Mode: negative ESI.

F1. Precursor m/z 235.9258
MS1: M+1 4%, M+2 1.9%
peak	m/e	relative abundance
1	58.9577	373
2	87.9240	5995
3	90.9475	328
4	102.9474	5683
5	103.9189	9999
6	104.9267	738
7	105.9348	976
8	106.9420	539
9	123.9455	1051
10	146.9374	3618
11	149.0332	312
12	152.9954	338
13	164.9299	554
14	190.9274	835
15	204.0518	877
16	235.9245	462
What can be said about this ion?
Likely inorganic or metal-containing ion. (p = 0.80). RT = 5.2 min Collision energy 40.

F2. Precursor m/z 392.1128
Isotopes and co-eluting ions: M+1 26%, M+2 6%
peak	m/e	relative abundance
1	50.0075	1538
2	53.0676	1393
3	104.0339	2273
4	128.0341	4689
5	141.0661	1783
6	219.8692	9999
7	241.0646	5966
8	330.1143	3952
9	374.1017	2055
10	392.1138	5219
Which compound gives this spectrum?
Neutral losses: H2O to 374.1017. RT = 5.1 min Collision energy 40.

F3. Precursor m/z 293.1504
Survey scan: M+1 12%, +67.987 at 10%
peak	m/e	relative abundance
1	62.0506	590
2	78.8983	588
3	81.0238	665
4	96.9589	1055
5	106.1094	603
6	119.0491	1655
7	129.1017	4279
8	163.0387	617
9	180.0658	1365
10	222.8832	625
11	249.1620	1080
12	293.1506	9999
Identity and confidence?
[M-H]- of C15H22N2O4; probably Ile-Tyr, CCC(C)C(N)C(=O)NC(Cc1ccc(O)cc1)C(=O)O or a near isomer. Class: Carboxylic acids and derivatives. A better scan would help confirm this. (p = 0.77). RT = 5.2 min Collision energy 40.
Structure candidates for C15H22N2O4 [M-H]-, most likely first: H-Leu-Tyr-OH, CC(C)CC(N)C(=O)NC(Cc1ccc(O)cc1)C(=O)O: 0.22 | Ile-Tyr, CCC(C)C(N)C(=O)NC(Cc1ccc(O)cc1)C(=O)O: 0.10 | 2-(6-aminohexanoylamino)-3-(4-hydroxyphenyl)propanoic acid, NCCCCCC(=O)NC(Cc1ccc(O)cc1)C(=O)O: 0.03 | not listed: 0.65

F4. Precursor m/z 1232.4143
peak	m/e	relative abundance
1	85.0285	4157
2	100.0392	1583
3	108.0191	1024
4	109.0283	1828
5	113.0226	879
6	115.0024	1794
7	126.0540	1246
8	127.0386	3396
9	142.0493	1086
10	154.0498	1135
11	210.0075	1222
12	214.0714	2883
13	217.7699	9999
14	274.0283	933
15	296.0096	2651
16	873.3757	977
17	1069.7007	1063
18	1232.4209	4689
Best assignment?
Unassigned. The spectrum may be mixed. RT = 5.1 min Collision energy 40.

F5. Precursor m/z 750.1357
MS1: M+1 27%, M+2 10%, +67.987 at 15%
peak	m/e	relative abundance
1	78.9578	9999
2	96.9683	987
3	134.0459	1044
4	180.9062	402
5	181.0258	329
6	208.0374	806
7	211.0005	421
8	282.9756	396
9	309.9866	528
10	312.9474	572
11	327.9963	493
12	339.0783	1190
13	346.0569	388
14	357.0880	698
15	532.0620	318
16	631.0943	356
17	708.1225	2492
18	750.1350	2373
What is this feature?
Neutral losses: C2H2O to 708.1225. Tentatively 3'-dephospho-acetyl-coenzyme A, CC(=O)SCCNC(=O)CCNC(=O)C(O)C(C)(C)COP(=O)(O)OP(=O)(O)OCC1OC(n2cnc3c(N)ncnc32)C(O)C1O or a related isomer (C23H37N7O14P2S, [M+Na-2H]-). Class: Fatty Acyls. Another ion of the same compound would help confirm this. (p = 0.52). RT = 5.2 min Collision energy 40.

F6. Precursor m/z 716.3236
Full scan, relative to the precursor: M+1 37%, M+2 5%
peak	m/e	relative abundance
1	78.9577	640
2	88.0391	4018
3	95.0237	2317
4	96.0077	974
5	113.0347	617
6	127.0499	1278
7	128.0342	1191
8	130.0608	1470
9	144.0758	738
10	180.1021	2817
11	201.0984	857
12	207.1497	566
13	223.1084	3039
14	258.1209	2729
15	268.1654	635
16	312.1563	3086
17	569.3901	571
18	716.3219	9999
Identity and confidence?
No annotation. RT = 5.2 min Collision energy 40.

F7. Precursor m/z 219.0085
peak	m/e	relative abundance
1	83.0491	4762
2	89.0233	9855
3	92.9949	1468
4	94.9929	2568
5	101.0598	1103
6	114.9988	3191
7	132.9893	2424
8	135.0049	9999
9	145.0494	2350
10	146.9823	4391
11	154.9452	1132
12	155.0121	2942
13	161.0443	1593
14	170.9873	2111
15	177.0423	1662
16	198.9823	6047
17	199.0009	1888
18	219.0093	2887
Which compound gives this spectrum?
Ion formula probably C6H5F4O4-. What was isolated is the M+2 isotope of that ion. (p = 0.60) The spectrum may be mixed. RT = 5.2 min Collision energy 40.

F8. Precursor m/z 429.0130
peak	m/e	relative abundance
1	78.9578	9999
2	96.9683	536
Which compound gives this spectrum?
Likely inorganic or metal-containing ion. (p = 0.80) The spectrum may be mixed. RT = 5.2 min Collision energy 40.

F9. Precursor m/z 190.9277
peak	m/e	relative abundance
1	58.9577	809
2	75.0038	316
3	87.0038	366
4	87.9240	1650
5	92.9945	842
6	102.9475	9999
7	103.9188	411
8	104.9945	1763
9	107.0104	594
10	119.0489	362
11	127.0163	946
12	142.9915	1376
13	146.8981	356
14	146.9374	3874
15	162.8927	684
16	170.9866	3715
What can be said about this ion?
Likely inorganic or metal-containing ion. (p = 0.80) The spectrum may be mixed. RT = 5.2 min Collision energy 40.

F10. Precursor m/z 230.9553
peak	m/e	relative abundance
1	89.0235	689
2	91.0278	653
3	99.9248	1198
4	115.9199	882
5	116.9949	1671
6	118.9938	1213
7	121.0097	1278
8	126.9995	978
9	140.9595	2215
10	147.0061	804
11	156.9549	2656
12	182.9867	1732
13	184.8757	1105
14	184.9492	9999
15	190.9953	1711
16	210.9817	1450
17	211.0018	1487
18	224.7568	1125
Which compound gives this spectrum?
Neutral losses: CH2O2 to 184.9492. The spectrum may be mixed. RT = 5.2 min Collision energy 40.

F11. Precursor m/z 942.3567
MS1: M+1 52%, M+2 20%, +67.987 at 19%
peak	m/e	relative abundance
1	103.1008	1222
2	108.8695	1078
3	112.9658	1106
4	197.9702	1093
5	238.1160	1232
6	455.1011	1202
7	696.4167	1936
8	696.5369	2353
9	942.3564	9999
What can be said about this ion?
Ion formula probably C37H57N7NaO20-. Another ion of the same compound would help confirm this. RT = 5.1 min Collision energy 40.

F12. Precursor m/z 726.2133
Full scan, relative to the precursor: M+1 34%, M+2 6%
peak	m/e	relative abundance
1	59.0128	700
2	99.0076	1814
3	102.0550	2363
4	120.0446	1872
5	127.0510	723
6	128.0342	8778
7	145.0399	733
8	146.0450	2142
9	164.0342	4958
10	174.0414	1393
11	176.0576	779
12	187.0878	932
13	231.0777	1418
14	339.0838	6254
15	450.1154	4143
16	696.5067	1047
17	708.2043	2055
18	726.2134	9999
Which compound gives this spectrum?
Neutral losses: H2O to 708.2043. Fragments: 164.0342 C8H6NO3-, 128.0342 C5H6NO3-. [M-H]- of C30H33N9O13; best candidate, uncertain: Nc1nc2ncc(CN(C=O)c3ccc(C(=O)NC(CCC(=O)NC(CCC(=O)NC(CCC(=O)O)C(=O)O)C(=O)O)C(=O)O)cc3)nc2c(=O)[nH]1. Class: Carboxylic acids and derivatives. (p = 0.52). RT = 5.1 min Collision energy 40.
Structure candidates for C30H33N9O13 [M-H]-, most likely first: Nc1nc2ncc(CN(C=O)c3ccc(C(=O)NC(CCC(=O)NC(CCC(=O)NC(CCC(=O)O)C(=O)O)C(=O)O)C(=O)O)cc3)nc2c(=O)[nH]1: 0.52 | not listed: 0.48

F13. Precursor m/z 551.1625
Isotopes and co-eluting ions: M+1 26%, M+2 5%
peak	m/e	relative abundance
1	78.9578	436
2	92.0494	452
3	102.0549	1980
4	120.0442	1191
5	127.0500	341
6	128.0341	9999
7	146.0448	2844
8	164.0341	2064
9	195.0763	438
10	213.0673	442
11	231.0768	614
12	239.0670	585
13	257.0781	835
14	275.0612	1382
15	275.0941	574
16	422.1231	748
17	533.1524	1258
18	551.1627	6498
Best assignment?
Neutral losses: H2O to 533.1524. Fragments: 164.0341 C8H6NO3-, 146.0448 C5H8NO4-, 128.0341 C5H6NO3-. C23H27N4O12-; most likely C23H28N4O12 as [M-H]-. No structure assigned. (p = 0.79). RT = 5.1 min Collision energy 40.
Structure candidates for C23H28N4O12 [M-H]-, most likely first: O=CNc1ccc(C(=O)NC(CCC(=O)NC(CCC(=O)NC(CCC(=O)O)C(=O)O)C(=O)O)C(=O)O)cc1 (in silico): 0.14 | not listed: 0.86

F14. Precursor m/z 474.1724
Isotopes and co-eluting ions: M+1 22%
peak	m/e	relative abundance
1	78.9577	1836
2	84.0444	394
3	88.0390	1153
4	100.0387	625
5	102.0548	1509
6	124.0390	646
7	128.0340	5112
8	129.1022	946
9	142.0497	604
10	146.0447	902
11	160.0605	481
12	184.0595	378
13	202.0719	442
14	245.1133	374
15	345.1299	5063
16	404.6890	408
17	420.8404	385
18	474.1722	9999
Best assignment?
Neutral losses: C5H7NO3 to 345.1299. Ion formula probably C19H28N3O11-. (p = 0.79). RT = 5.2 min Collision energy 40.

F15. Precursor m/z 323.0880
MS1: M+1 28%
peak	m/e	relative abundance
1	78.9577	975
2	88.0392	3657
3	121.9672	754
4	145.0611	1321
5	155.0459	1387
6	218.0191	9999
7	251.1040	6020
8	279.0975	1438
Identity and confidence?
Neutral losses: CO2 to 279.0975. RT = 5.1 min Collision energy 40.

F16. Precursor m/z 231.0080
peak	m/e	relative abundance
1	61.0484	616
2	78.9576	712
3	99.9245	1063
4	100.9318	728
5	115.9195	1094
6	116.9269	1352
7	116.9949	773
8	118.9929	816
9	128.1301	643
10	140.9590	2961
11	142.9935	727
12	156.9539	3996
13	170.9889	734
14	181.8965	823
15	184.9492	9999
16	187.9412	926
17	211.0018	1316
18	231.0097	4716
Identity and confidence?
Likely inorganic or metal-containing ion. (p = 0.80) The spectrum may be mixed. RT = 5.2 min Collision energy 40.

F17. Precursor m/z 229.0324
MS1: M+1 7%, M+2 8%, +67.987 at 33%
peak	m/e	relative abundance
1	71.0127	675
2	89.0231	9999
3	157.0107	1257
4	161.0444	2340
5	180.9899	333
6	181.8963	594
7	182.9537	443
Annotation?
C7H10NaO7-; most likely C6H10O5 as [M-H+HCOONa]-. No structure assigned. Another ion of the same compound would help confirm this. (p = 0.80). RT = 5.2 min Collision energy 40.

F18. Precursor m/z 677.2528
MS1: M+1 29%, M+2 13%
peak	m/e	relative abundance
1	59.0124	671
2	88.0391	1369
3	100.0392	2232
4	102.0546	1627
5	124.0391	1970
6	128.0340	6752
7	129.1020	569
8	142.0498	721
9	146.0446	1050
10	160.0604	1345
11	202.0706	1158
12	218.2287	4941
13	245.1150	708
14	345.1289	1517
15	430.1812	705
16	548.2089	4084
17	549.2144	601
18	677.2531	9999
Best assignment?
Neutral losses: C5H7NO3 to 548.2089. Ion formula probably C27H41N4O16-. (p = 0.88). RT = 5.2 min Collision energy 40.

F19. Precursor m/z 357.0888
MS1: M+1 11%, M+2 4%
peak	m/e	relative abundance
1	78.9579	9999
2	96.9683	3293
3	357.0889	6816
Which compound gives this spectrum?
Peaks explained: 96.9683 H2O4P-, 78.9579 O3P-. Ion formula probably C11H22N2O7PS-. (p = 0.67). RT = 5.1 min Collision energy 40.

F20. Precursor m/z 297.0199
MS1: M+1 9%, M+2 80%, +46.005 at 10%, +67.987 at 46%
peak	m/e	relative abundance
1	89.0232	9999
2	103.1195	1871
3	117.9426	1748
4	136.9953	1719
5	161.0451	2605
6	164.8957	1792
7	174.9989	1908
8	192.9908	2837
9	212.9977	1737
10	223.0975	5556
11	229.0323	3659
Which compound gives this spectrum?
Ion formula probably C8H7F6O5-. Another ion of the same compound would help confirm this. RT = 5.2 min Collision energy 40.

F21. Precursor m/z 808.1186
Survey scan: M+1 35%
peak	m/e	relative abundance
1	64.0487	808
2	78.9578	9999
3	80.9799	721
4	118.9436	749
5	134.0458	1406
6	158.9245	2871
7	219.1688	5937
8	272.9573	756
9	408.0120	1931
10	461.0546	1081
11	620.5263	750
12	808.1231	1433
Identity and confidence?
[M-H]- of C23H38N7O17P3S; probably Acetyl-CoA, CC(=O)SCCNC(=O)CCNC(=O)C(O)C(C)(C)COP(=O)(O)OP(=O)(O)OCC1OC(n2cnc3c(N)ncnc32)C(O)C1OP(=O)(O)O or a near isomer. Class: Fatty Acyls. (p = 0.86). RT = 5.1 min Collision energy 40.
Structure candidates for C23H38N7O17P3S [M-H]-, most likely first: Acetyl-CoA, CC(=O)SCCNC(=O)CCNC(=O)C(O)C(C)(C)COP(=O)(O)OP(=O)(O)OCC1OC(n2cnc3c(N)ncnc32)C(O)C1OP(=O)(O)O: 0.26 | CC(C)(COP(=O)(O)OP(=O)(O)OCC1OC(n2cnc3c(N)ncnc32)C(O)C1OP(=O)(O)O)C(O)C(=O)NCCC(=O)NCCSCC=O: 0.04 | CC(=O)SCCNC(=O)CCNC(=O)C(O)C(C)(C)COP(=O)(O)OP(=O)(O)OCC1OC(n2cnc3c(N)ncnc32)C(OP(=O)(O)O)C1O: 0.03 | not listed: 0.67

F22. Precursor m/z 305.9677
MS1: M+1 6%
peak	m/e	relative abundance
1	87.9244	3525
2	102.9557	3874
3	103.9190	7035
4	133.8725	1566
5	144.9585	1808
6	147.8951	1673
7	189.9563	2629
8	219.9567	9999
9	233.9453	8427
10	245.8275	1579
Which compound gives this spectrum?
Likely inorganic or metal-containing ion. (p = 0.80). RT = 5.2 min Collision energy 40.

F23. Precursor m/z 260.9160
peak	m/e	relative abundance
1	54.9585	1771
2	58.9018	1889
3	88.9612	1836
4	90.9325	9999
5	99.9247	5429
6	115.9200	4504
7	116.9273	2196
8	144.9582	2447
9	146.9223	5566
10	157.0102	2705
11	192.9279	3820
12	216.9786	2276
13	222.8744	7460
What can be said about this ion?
Likely inorganic or metal-containing ion. (p = 0.65) The spectrum may be mixed. RT = 5.2 min Collision energy 40.

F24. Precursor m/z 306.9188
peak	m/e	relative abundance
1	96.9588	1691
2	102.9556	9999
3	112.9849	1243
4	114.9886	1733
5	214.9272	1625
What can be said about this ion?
Likely inorganic or metal-containing ion. (p = 0.65) The spectrum may be mixed. RT = 5.2 min Collision energy 40.

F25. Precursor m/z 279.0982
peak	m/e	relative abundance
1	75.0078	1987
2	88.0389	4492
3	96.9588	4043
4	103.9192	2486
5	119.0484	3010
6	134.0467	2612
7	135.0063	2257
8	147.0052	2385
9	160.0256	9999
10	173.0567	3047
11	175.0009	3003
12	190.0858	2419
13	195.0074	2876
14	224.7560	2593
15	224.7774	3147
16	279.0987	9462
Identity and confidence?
Tentatively CC(NC(=O)C(Cc1ccc(O)cc1)NC=O)C(=O)O or a related isomer (C13H16N2O5, [M-H]-). Class: Carboxylic acids and derivatives. A better scan would help confirm this. (p = 0.52) The spectrum may be mixed. RT = 5.2 min Collision energy 40.
Structure candidates for C13H16N2O5 [M-H]-, most likely first: CC(NC(=O)C(Cc1ccc(O)cc1)NC=O)C(=O)O: 0.52 | not listed: 0.48

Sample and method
Sample origin: Edwardsiella tarda
Instrument: Agilent 6470A
Strain: ATCC 15947
Material: Bacterial cells
Medium: M9 minimal medium
Time: 5 h
Treatment: control (no arginine)
Sample: sample source: Wild-type
Project: Impact of Exogenous Arginine Addition on the Bacterial Metabolome
